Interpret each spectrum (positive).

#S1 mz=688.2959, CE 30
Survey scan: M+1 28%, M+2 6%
intense (above 30% of base peak): 70.066 [C4H8N+]; 326.169; 183.150 [C10H19N2O+]; 262.105; 472.243 [C20H34N5O8+]; 211.145 [C11H19N2O2+] | moderate (5-30%): 314.116; 86.097 [C5H12N+]; 147.077 [C5H11N2O3+]; 173.074 [C7H13N2OS+]; 201.069 [C6H11N5OS+•]; 429.176; 286.120; 245.076 [C13H13N2OS+]; 244.092; 76.023 [C2H6NS+]; 130.049 [C5H8NO3+]; 327.176; 280.130 [C13H18N3O4+]; 217.064; 375.185; 156.048 [C7H10NOS+]; 454.232 [C20H32N5O7+]; 227.066 [C9H11N2O5+]; 254.187 [C13H24N3O2+]; 185.057 | faint (below 5%): 114.055 [C5H8NO2+]; 184.153; 343.200; 133.062; 357.175; 473.246; 268.110; 455.216; 296.144; 129.102
Assignment: Tentative composition C28H46N7O11S+. Elutes at 480 s.

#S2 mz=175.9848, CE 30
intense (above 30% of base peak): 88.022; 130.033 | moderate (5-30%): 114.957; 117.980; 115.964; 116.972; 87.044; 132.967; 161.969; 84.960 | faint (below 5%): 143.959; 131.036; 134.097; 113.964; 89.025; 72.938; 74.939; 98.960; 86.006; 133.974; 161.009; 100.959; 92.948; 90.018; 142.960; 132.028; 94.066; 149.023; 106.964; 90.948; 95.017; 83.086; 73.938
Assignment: Reads as inorganic or metal-containing ion. This scan alone may not settle the call. Elutes at 481 s.

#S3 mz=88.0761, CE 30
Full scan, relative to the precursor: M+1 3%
intense (above 30% of base peak): 88.076 [precursor] | moderate (5-30%): 70.066 [C4H8N+ (loss of H2O)] | faint (below 5%): 72.999; 69.071; 56.050; 72.045; 68.050
Assignment: Ion formula C4H10NO+; adduct and structure open. Elutes at 481 s.
Ranked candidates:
Diethanolamine, OCCNCCO as [M+H-H2O]+ (28%)
1,2-dimethylaziridin-2-ol, CN1CC1(C)O as [M+H]+ (5%)
2-(1-Aziridinyl)ethanol, OCCN1CC1 as [M+H]+ (4%)
not listed (63%)

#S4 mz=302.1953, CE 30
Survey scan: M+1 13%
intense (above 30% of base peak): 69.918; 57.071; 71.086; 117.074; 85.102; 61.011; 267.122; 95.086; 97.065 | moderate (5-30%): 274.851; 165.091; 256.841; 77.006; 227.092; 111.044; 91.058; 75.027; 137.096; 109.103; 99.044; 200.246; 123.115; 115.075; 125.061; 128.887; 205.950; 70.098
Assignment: Tentative composition C15H28NO5+. Elutes at 481 s.

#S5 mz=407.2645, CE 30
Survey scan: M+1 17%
intense (above 30% of base peak): 129.102 [C6H13N2O+] | moderate (5-30%): 260.195; 120.081 [C8H10N+]; 276.169; 84.081 [C5H10N+]; 294.182 [C15H24N3O3+ (loss of C6H11NO)] | faint (below 5%): 130.106; 231.148; 147.113; 243.170; 259.144; 270.182; 86.097; 407.267 [precursor]
Assignment: Likely formula C21H34N4O4 ([M+H]+, ion C21H35N4O4+). Class: Polypeptides. Elutes at 481 s.
Ranked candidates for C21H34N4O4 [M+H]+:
Lys-Leu-Phe, CC(C)CC(NC(=O)C(N)CCCCN)C(=O)NC(Cc1ccccc1)C(=O)O (17%)
Lys-Ile-Phe, CCC(C)C(NC(=O)C(N)CCCCN)C(=O)NC(Cc1ccccc1)C(=O)O (12%)
Leu-Lys-Phe, CC(C)CC(N)C(=O)NC(CCCCN)C(=O)NC(Cc1ccccc1)C(=O)O (5%)
not listed (66%)

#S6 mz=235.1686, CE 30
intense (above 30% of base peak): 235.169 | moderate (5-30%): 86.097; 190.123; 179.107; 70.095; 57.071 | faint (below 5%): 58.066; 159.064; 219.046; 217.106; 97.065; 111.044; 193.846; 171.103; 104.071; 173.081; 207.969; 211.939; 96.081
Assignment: Losses from the precursor: C4H8 to 179.107. By mass alone: 111.044 C6H7O2+, 97.065 C6H9O+, 86.097 C5H12N+, 58.066 C3H8N+, 57.071 C4H9+. Elutes at 482 s.

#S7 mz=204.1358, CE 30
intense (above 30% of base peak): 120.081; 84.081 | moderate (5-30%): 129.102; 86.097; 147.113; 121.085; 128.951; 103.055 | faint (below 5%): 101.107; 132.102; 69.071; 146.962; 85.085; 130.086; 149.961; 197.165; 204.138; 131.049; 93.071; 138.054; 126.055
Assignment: Reads as multiply charged ion. This ion alone may not settle the call. Elutes at 482 s.

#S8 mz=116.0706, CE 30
intense (above 30% of base peak): 84.960; 88.076 [C4H10NO+ (loss of CO)]; 72.045 [C3H6NO+ (loss of C2H4O)]; 70.066 [C4H8N+ (loss of CH2O2)]; 116.071 [precursor] | moderate (5-30%): 69.071; 84.045 [C4H6NO+ (loss of CH4O)]; 56.050 [C3H6N+ (loss of C2H4O2)]; 58.066 [C3H8N+ (loss of C2H2O2)]; 74.061 [C3H8NO+ (loss of C2H2O)]; 71.086 | faint (below 5%): 102.971; 97.065; 98.098; 73.066; 79.051; 63.904; 90.953
Assignment: Likely formula C5H9NO2 ([M+H]+, ion C5H10NO2+). Elutes at 482 s.

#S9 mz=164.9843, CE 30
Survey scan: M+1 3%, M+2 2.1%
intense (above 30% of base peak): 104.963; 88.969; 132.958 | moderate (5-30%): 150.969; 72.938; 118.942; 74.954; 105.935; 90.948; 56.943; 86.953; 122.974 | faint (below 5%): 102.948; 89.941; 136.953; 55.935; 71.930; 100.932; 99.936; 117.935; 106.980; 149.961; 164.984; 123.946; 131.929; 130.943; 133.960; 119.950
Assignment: Reads as inorganic or metal-containing ion. Elutes at 483 s.

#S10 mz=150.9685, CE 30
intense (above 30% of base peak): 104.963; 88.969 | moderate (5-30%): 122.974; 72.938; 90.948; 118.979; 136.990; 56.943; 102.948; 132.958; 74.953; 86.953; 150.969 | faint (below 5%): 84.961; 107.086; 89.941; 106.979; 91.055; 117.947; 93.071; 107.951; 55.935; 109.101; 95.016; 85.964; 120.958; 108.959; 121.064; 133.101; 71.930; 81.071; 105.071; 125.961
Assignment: Reads as inorganic or metal-containing ion. Elutes at 484 s.

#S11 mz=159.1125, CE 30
intense (above 30% of base peak): 72.045 [C3H6NO+ (loss of C4H9NO)]; 114.055 [C5H8NO2+ (loss of C2H7N)] | moderate (5-30%): 159.114 [precursor]; 72.938; 127.980; 131.974; 102.091 [C5H12NO+ (loss of C2H3NO)] | faint (below 5%): 88.076 [C4H10NO+ (loss of C3H5NO)]; 145.990; 90.948; 70.030; 141.959; 84.960; 97.970; 113.060; 130.966; 95.086; 73.048; 81.071; 56.943; 88.932; 99.044; 71.050; 115.059; 148.977; 99.949; 128.951; 104.963; 141.055; 144.997
Assignment: Tentatively N,N-dimethylmorpholine-4-carboxamide, CN(C)C(=O)N1CCOCC1 (C7H14N2O2, [M+H]+). Elutes at 484 s.
Ranked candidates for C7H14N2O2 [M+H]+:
N,N-dimethylmorpholine-4-carboxamide, CN(C)C(=O)N1CCOCC1 (55%)
not listed (45%)

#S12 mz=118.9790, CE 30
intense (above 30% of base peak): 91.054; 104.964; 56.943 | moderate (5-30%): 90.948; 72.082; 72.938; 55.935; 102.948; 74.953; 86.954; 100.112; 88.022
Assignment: Reads as inorganic or metal-containing ion. Elutes at 485 s.

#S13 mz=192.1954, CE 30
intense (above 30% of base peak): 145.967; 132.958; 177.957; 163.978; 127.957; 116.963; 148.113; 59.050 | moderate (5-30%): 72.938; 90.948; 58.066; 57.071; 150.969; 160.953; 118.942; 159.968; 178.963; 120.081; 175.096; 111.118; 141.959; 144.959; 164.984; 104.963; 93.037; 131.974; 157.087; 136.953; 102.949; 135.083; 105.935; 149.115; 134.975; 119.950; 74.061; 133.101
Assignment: Tentative composition C10H26NO2+. Much of the strong signal is not assigned to this ion. Elutes at 485 s.

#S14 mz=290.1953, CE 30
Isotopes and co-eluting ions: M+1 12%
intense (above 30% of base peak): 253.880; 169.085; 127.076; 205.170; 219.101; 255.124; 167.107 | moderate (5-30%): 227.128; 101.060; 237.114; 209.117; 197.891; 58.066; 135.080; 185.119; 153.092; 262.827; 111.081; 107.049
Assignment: Tentative composition C14H28NO5+. This spectrum alone may not be enough to confirm it. Much of the strong signal is not assigned to this ion. Elutes at 485 s.

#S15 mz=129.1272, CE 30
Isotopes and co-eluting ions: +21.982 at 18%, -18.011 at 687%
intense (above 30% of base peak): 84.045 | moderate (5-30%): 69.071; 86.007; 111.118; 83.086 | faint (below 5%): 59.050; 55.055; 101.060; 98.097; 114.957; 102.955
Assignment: Ion formula C8H17O+; adduct and structure open. This ion alone may not settle the call. Much of the strong signal is not assigned to this ion. Elutes at 485 s.

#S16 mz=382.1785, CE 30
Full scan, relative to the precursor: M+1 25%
intense (above 30% of base peak): 120.081 [C8H10N+]; 86.097 [C5H12N+]; 233.164 | moderate (5-30%): 235.111; 234.167 | faint (below 5%): 121.085; 71.086; 261.158; 57.071; 117.953; 58.066; 138.860; 100.891; 62.916
Assignment: [M+H]+ of C18H27N3O4S; a weak lead is Phe-Ile-Cys, CCC(C)C(NC(=O)C(N)Cc1ccccc1)C(=O)NC(CS)C(=O)O or something close to it. Class: Polypeptides. Elutes at 486 s.
Ranked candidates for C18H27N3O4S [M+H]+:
Phe-Leu-Cys, CC(C)CC(NC(=O)C(N)Cc1ccccc1)C(=O)NC(CS)C(=O)O (13%)
Phe-Ile-Cys, CCC(C)C(NC(=O)C(N)Cc1ccccc1)C(=O)NC(CS)C(=O)O (10%)
not listed (77%)

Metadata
Species: Homo sapiens
MS platform: Agilent 6545 QTOF
Preparation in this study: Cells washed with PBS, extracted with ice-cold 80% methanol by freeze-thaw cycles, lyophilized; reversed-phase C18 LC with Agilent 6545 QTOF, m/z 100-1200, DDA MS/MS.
Genotype: control (empty vector)
Material: breast cancer cells
Extract: 80% methanol
Strain: MDA-MB-231
Sample: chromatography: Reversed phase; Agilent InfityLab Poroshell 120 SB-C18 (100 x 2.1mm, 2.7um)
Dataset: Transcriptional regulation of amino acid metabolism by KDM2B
